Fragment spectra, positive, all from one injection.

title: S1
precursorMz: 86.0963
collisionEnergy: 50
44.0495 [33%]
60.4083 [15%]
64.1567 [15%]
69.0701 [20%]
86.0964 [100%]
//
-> Composition C5H12N+; not identified further. Possibly formed in the source. Confidence 1.00. Eluted at 8.0 min.
Peaks: 86.0964 = C5H12N+ precursor; 69.0701 = C5H9+; 44.0495 = C2H6N+

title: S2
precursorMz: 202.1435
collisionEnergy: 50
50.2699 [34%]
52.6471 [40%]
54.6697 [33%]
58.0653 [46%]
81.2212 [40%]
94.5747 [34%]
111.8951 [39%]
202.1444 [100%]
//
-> Composition C10H20NO3+; not identified further. A better scan would help confirm this. Much of the strong signal is not assigned to this ion. Eluted at 8.0 min.

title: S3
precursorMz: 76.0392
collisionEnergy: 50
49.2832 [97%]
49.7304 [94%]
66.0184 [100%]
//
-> Ion formula probably C2H6NO2+. A better scan would help confirm this. Much of the strong signal is not assigned to this ion. Eluted at 8.0 min.

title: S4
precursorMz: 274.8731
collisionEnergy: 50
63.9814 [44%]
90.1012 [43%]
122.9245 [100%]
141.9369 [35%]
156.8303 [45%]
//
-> Likely inorganic or metal-containing ion. Confidence 0.65. Eluted at 8.0 min.

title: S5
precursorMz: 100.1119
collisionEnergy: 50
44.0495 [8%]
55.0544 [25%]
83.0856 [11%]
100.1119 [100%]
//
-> Likely formula C6H13N ([M+H]+, ion C6H14N+). Confidence 0.88. Eluted at 8.0 min.
Peaks: 100.1119 = C6H14N+ precursor; 83.0856 = C6H11+; 55.0544 = C4H7+; 44.0495 = C2H6N+
Candidates for C6H13N [M+H]+, with the chance of each: Cyclohexylamine, NC1CCCCC1 (8%); CC1CCCCN1 (7%); not listed (85%)

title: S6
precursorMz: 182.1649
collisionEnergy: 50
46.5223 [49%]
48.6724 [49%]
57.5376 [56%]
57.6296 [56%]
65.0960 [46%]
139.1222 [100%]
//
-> Composition C10H20N3+; not identified further. A better scan would help confirm this. Much of the strong signal is not assigned to this ion. The spectrum may be mixed. Eluted at 8.0 min.

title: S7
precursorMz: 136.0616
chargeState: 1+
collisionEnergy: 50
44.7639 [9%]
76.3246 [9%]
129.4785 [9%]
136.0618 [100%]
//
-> Composition C5H6N5+; not identified further. A better scan would help confirm this. Eluted at 8.1 min.

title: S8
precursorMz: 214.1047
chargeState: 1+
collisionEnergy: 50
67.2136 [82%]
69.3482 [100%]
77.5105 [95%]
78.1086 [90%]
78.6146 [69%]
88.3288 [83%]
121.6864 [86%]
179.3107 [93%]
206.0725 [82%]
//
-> Composition C8H17NNaO4+; not identified further. This ion alone may not settle the call. Much of the strong signal is not assigned to this ion. The spectrum may be mixed. Eluted at 8.1 min.

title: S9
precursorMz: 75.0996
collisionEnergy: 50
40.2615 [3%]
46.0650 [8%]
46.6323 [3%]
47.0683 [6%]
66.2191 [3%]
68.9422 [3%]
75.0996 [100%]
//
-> Composition C4H12N+; not identified further. What was isolated is the M+1 isotope of that ion. Eluted at 8.1 min.

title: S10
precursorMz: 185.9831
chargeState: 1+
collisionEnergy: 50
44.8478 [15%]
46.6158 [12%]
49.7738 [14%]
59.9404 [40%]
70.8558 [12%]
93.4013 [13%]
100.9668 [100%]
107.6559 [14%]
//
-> Likely inorganic or metal-containing ion. A better scan would help confirm this. Confidence 0.78. Eluted at 8.1 min.

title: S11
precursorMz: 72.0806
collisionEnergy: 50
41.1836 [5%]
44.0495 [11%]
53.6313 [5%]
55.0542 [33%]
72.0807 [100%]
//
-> Likely formula C4H9N ([M+H]+, ion C4H10N+). Confidence 0.88. Eluted at 8.1 min.
Peaks: 72.0807 = C4H10N+ precursor; 55.0542 = C4H7+; 44.0495 = C2H6N+
Candidates, with the chance of each: Pyrrolidine, C1CCNC1 as [M+H]+ (22%); 1-aminobutan-2-ol, CCC(O)CN as [M+H-H2O]+ (3%); not listed (75%)

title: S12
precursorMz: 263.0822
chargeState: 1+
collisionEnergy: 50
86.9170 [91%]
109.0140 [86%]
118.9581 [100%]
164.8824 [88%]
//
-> Ion formula probably C8H20KN2O3S+. This ion alone may not settle the call. Much of the strong signal is not assigned to this ion. Eluted at 8.1 min.

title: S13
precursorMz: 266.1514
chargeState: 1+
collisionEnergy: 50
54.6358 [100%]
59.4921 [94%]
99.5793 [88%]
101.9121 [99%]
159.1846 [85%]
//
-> Composition C13H25KNO2+; not identified further. This ion alone may not settle the call. Much of the strong signal is not assigned to this ion. Eluted at 8.1 min.

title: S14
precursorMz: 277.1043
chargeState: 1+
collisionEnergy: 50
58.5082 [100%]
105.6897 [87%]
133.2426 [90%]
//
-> Ion formula probably C10H22KO6+. This ion alone may not settle the call. Much of the strong signal is not assigned to this ion. Eluted at 8.1 min.

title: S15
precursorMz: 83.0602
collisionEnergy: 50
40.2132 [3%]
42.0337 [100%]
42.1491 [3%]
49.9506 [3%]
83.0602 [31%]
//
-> Composition C4H7N2+; not identified further. A better scan would help confirm this. Confidence 0.98. Eluted at 8.1 min.
Peaks: 83.0602 = C4H7N2+ precursor; 42.0337 = C2H4N+

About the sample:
Organism or sample type: Homo sapiens (uninfected)
MS platform: Thermo Orbitrap Exploris 240
Sample metadata: health: uninfected; material: red blood cells; dose: 41 µM; time: 12 h; chromatography: HILIC; Atlantis Premier BEH Z-HILIC (100 x 2.1mm, 1.7um)
Study: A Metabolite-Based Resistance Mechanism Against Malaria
